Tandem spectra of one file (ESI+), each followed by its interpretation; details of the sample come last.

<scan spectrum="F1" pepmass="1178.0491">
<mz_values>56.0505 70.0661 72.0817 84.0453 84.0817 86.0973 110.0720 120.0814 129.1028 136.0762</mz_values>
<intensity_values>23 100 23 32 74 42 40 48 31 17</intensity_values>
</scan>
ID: No annotation. tR 341 s.

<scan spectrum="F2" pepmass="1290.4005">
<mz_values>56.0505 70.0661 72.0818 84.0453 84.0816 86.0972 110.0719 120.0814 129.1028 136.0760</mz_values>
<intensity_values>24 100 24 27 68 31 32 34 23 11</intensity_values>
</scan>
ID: Not annotated. tR 341 s.

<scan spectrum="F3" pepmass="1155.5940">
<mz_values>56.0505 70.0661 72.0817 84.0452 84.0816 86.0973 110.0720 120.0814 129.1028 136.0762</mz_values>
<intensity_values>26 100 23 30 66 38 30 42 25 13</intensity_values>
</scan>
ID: Unknown. tR 342 s.

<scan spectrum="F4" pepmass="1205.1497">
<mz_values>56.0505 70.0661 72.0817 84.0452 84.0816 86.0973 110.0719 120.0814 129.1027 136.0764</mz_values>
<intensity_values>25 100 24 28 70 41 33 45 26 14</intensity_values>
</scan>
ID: No annotation. tR 342 s.

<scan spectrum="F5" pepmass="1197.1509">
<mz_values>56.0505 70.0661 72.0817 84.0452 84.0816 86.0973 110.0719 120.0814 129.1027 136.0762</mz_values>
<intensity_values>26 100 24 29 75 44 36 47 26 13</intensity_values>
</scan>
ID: Unknown. tR 342 s.

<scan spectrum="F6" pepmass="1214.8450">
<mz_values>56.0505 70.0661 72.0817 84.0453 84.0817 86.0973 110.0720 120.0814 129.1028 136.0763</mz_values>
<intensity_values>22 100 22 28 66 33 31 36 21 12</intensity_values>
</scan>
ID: Unknown. tR 343 s.

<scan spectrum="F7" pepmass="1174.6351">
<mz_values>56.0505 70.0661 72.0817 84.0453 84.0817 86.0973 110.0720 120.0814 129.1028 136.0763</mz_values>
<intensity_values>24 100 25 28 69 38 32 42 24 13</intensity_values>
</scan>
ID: Not annotated. tR 343 s.

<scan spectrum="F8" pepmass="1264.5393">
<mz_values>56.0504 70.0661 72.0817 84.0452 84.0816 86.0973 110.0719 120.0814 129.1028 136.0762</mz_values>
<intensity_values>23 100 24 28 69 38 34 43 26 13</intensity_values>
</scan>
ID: Unknown. tR 344 s.

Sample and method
Organism: Mus musculus domesticus
MS platform: Q Exactive
Material: serum
Project: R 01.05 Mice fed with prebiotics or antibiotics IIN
